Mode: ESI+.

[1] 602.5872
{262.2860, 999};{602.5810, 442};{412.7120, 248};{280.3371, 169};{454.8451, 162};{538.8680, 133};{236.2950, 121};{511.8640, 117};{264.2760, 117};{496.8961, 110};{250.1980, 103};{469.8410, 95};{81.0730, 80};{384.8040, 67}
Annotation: Tentative composition C40H76NO2+. A better scan would help confirm this. Some main peaks are unassigned, so the spectrum may be mixed. tR 31.6 min.

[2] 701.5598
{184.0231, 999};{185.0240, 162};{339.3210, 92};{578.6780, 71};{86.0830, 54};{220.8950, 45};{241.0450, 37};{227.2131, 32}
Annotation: Tentative composition C39H78N2O6P+. tR 31.6 min.

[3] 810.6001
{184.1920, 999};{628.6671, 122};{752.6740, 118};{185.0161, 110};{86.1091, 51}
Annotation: Tentative composition C46H85NO8P+. Some main peaks are unassigned, so the spectrum may be mixed. tR 31.6 min.

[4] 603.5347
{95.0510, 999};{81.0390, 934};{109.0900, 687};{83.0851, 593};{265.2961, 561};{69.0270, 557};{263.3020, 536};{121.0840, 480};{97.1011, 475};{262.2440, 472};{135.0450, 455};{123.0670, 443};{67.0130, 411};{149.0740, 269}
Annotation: No formula scored well. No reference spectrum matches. tR 31.6 min.

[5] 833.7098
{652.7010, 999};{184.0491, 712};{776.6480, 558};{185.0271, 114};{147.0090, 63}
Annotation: Ion C47H98N2O7P+, likely [M+H]+ of C47H97N2O7P; structure open. A better scan would help confirm this. tR 31.6 min.
Peak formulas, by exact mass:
776.6480 C44H91NO7P+ (loss of C3H7N)

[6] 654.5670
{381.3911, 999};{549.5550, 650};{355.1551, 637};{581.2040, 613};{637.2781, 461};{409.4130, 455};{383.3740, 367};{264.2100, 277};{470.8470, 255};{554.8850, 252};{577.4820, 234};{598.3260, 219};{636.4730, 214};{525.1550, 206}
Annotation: Tentative composition C39H76NO6+. A better scan would help confirm this. tR 31.6 min.

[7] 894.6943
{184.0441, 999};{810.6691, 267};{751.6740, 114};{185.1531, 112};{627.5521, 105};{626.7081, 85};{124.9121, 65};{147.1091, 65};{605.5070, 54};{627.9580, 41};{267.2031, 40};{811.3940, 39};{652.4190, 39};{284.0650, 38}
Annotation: Tentative composition C52H97NO8P+. tR 31.6 min.

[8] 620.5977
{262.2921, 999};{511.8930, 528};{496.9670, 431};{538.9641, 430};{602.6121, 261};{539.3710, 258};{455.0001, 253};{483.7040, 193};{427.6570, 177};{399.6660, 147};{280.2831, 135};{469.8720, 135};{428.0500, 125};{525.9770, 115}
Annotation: Reads as inorganic or metal-containing ion. tR 31.6 min.

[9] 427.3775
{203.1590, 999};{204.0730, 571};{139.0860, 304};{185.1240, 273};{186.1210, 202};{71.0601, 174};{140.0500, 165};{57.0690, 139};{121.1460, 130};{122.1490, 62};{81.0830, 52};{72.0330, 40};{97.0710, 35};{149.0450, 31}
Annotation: Composition C26H51O4+; not identified further. A better scan would help confirm this. Some main peaks are unassigned, so the spectrum may be mixed. tR 31.6 min.

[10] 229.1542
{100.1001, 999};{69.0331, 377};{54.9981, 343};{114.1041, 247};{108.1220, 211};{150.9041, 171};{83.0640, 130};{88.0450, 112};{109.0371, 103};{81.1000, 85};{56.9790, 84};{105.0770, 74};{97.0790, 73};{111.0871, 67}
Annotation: Tentative composition C11H21N2O3+. A better scan would help confirm this. tR 31.6 min.
Peak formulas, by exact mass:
69.0331 C4H5O+

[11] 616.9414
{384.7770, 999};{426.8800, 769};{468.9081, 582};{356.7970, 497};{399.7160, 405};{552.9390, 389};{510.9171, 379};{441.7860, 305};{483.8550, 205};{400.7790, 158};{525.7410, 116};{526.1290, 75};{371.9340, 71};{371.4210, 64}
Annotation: Reads as inorganic or metal-containing ion. tR 31.6 min.

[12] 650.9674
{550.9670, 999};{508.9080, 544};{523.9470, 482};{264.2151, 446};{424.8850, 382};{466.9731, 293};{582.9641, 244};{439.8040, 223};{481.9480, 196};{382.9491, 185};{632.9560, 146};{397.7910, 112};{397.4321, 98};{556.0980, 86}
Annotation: Reads as inorganic or metal-containing ion. tR 31.6 min.

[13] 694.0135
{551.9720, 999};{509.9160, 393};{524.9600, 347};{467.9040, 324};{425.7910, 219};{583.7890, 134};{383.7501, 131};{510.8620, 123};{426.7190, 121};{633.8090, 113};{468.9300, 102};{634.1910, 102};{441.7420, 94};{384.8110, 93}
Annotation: Reads as inorganic or metal-containing ion. tR 31.6 min.

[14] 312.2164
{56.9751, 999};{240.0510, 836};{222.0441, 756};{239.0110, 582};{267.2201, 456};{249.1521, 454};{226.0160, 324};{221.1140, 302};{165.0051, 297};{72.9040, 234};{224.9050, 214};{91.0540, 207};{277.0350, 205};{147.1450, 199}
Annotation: Tentative composition C17H30NO4+. A better scan would help confirm this. Some main peaks are unassigned, so the spectrum may be mixed. tR 31.6 min.

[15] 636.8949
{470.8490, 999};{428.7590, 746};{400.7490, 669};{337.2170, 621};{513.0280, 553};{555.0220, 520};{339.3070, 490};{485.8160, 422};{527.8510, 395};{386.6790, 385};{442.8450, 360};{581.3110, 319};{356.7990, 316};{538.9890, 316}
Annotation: Reads as inorganic or metal-containing ion. tR 31.6 min.

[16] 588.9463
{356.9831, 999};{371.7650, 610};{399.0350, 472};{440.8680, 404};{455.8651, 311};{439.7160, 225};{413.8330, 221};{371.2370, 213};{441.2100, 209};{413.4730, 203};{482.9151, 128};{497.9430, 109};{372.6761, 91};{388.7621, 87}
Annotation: Reads as inorganic or metal-containing ion. tR 31.6 min.

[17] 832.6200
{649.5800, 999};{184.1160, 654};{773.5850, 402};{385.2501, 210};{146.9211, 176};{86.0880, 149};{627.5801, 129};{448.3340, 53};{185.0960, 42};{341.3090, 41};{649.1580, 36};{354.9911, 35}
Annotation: Tentative composition C49H87NO7P+. A better scan would help confirm this. tR 31.6 min.
Peak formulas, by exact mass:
185.0960 C13H13O+
627.5801 C39H80O3P+
773.5850 C47H82O6P+ (loss of C2H5NO)

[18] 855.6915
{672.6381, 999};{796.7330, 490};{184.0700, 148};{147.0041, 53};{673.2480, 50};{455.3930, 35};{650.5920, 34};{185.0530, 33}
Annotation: Likely the lipid SM 42:0;O3 (C47H97N2O7P, [M+Na]+). This ion alone may not settle the call. tR 31.6 min.

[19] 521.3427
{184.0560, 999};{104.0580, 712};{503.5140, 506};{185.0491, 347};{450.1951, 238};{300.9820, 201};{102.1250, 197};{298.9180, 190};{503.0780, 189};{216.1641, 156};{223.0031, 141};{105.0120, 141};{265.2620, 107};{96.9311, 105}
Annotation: Tentative composition C26H51NO7P+. The selected precursor is its M+1 isotope peak. tR 31.6 min.

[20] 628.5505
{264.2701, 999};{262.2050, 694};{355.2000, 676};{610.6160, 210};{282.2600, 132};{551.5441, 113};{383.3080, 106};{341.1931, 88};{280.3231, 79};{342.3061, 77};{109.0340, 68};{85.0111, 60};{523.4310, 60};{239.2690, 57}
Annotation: Tentative composition C37H74NO6+. tR 31.6 min.

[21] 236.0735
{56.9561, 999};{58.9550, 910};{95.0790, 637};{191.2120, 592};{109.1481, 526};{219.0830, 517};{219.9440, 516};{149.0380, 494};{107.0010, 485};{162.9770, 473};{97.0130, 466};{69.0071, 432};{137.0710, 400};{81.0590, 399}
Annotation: No formula scored well. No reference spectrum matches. tR 31.6 min.

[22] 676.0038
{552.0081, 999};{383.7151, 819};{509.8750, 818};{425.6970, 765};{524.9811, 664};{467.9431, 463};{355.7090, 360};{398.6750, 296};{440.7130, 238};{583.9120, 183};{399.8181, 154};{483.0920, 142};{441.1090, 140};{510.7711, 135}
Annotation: Reads as inorganic or metal-containing ion. tR 31.6 min.

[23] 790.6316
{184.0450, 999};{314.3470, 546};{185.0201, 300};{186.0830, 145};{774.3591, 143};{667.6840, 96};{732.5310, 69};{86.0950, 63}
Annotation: Composition C44H89NO8P+; not identified further. tR 31.6 min.

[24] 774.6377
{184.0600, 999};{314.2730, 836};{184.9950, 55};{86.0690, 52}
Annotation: Tentatively the lipid PC O-36:1 (C44H88NO7P, [M+H]+). tR 31.6 min.
Peak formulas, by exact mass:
184.0600 C8H10NO4+

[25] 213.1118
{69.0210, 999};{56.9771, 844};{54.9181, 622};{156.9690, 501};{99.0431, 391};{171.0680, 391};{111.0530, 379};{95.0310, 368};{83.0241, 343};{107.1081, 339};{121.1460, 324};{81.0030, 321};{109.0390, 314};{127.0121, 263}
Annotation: No formula scored well. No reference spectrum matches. tR 31.6 min.

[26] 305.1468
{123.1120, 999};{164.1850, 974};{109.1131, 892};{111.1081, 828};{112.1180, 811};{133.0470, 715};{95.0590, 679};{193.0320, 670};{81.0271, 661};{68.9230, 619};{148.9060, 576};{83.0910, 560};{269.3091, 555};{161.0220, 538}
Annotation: Tentative composition C14H22N2NaO4+. This ion alone may not settle the call. Some main peaks are unassigned, so the spectrum may be mixed. tR 31.6 min.

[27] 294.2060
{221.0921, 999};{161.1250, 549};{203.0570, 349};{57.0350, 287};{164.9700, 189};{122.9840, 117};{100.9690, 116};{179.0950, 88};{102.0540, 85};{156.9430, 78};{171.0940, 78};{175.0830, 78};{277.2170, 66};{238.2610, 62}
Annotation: Tentative composition C17H28NO3+. Some main peaks are unassigned, so the spectrum may be mixed. tR 31.6 min.

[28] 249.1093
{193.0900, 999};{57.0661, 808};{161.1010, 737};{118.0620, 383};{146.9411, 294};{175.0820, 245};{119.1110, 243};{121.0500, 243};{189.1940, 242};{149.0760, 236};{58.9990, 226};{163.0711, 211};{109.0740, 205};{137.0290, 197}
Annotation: Composition C12H18NaO4+; not identified further. This ion alone may not settle the call. Some main peaks are unassigned, so the spectrum may be mixed. tR 31.6 min.

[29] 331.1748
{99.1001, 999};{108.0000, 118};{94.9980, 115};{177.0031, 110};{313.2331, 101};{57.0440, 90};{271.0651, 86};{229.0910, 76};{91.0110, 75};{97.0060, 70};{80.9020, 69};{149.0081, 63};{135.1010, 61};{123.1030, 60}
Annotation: No formula scored well. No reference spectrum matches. tR 31.6 min.

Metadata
Species: Homo sapiens
Acquired on: Orbitrap Eclipse
Material: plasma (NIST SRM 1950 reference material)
Method: MS/MS in quadrupole linear ion trap
Study: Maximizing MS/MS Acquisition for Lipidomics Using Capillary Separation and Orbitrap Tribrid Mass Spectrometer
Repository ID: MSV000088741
